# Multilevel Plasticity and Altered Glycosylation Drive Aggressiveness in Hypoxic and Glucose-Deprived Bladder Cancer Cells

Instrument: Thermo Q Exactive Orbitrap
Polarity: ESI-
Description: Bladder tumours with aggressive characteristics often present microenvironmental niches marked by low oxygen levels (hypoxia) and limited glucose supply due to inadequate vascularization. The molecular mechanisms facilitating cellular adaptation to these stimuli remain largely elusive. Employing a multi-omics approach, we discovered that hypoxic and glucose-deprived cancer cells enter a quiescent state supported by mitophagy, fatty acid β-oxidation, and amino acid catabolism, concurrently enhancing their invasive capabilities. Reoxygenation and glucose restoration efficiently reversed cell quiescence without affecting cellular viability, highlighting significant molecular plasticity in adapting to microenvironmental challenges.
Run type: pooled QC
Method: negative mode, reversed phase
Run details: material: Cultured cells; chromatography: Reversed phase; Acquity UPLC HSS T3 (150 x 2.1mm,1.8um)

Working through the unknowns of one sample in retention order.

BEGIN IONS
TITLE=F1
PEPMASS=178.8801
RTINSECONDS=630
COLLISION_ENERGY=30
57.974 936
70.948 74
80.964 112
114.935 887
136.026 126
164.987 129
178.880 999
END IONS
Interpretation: Reads as inorganic or metal-containing ion.

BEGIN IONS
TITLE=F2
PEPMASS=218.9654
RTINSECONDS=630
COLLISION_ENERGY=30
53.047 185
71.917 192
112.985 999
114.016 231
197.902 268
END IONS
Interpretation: Reads as inorganic or metal-containing ion.

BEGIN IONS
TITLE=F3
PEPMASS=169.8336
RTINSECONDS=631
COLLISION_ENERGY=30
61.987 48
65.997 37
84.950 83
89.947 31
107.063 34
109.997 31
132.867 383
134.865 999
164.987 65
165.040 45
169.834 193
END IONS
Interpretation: Reads as inorganic or metal-containing ion.

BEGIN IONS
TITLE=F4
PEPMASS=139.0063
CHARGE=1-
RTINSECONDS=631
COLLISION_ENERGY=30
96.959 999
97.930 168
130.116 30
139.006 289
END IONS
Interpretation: Reads as inorganic or metal-containing ion.

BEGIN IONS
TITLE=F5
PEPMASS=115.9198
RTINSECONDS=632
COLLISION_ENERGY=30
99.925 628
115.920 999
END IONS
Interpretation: Reads as inorganic or metal-containing ion.

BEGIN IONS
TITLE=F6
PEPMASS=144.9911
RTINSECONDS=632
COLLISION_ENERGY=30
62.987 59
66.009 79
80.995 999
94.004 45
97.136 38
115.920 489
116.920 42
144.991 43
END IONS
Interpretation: Ion formula probably C3HF4O2-.

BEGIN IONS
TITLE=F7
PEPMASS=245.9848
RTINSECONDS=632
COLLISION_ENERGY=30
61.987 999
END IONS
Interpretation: Reads as inorganic or metal-containing ion.

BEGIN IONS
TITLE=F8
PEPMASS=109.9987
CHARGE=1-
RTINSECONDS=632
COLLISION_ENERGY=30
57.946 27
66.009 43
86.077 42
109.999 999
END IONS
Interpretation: Reads as inorganic or metal-containing ion. This scan alone may not settle the call.

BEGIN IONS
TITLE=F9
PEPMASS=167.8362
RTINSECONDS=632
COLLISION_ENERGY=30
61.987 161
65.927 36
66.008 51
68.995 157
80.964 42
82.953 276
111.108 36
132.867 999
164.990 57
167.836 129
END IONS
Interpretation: Reads as inorganic or metal-containing ion.

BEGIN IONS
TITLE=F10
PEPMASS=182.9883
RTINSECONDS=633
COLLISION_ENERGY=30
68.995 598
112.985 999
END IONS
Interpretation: Composition C3HF6O2-; not identified further. This scan alone may not settle the call.

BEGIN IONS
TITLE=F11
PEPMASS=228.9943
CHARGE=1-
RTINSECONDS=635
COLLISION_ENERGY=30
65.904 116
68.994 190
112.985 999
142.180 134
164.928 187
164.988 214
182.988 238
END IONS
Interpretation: Ion formula probably C4H3F6O4-. This scan alone may not settle the call.

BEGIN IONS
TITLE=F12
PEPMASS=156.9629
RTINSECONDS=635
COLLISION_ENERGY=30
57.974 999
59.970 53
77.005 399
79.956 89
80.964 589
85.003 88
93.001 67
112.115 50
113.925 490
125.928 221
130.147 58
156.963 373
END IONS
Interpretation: Reads as inorganic or metal-containing ion.

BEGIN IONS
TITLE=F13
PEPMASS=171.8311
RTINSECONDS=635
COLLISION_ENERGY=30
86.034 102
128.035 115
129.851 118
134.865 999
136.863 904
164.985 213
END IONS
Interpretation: Reads as inorganic or metal-containing ion. The spectrum may be mixed.

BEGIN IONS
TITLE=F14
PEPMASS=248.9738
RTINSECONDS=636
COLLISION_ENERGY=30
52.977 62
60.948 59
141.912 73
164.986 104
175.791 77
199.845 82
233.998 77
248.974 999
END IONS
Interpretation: Reads as inorganic or metal-containing ion.

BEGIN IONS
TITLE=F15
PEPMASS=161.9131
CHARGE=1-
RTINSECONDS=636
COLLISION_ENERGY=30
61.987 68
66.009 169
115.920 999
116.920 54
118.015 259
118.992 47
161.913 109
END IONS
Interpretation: Reads as inorganic or metal-containing ion.

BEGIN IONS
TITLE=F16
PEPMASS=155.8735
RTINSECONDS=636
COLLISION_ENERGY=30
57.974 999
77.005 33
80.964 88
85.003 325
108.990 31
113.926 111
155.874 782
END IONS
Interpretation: Reads as inorganic or metal-containing ion. This scan alone may not settle the call.

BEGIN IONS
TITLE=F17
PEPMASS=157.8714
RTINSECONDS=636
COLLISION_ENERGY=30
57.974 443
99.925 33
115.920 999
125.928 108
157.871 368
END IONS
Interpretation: Reads as inorganic or metal-containing ion.

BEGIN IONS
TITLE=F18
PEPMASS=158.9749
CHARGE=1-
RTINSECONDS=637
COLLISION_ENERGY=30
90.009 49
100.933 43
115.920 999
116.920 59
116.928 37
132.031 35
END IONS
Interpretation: Reads as inorganic or metal-containing ion.

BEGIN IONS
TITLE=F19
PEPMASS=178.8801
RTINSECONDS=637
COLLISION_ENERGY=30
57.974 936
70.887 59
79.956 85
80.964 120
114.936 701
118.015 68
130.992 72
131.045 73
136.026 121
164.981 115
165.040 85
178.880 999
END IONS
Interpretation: Reads as inorganic or metal-containing ion.

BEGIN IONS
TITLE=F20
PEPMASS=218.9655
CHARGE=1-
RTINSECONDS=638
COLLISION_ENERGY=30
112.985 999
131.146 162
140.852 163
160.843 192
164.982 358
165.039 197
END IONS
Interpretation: Reads as inorganic or metal-containing ion.

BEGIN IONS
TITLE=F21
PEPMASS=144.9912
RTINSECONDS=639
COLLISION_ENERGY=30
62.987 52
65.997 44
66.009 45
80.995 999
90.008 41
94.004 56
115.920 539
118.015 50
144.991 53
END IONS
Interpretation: Ion formula probably C3HF4O2-. This scan alone may not settle the call.

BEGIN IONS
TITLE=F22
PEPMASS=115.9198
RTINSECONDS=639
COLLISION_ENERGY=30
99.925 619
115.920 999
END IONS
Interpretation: Reads as inorganic or metal-containing ion.

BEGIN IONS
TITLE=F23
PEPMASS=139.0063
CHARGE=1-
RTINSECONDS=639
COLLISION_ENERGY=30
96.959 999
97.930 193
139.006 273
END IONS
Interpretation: Ion formula probably C3H7O4S-. This scan alone may not settle the call.

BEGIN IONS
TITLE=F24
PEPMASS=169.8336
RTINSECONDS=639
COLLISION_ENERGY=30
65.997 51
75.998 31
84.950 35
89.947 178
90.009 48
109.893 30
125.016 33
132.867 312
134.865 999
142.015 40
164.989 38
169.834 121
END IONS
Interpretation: Reads as inorganic or metal-containing ion.

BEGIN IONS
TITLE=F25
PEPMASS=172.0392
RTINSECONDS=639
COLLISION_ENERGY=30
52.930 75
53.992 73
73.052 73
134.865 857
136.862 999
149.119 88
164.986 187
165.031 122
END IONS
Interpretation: Reads as inorganic or metal-containing ion. The spectrum may be mixed.

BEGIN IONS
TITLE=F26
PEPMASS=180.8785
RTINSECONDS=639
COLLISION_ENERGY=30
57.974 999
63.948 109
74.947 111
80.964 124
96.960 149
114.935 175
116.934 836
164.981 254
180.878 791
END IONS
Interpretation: Reads as inorganic or metal-containing ion.

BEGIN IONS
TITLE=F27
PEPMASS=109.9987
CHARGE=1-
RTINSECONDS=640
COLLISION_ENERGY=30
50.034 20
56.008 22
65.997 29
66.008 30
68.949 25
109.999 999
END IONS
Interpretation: Reads as inorganic or metal-containing ion. This scan alone may not settle the call.

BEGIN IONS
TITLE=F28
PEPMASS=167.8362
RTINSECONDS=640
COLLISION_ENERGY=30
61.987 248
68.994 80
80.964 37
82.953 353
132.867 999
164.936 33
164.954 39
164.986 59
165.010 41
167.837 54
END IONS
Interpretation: Reads as inorganic or metal-containing ion.

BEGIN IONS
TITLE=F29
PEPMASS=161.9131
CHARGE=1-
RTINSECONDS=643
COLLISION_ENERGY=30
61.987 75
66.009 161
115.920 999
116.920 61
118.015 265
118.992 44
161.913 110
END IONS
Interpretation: Reads as inorganic or metal-containing ion.
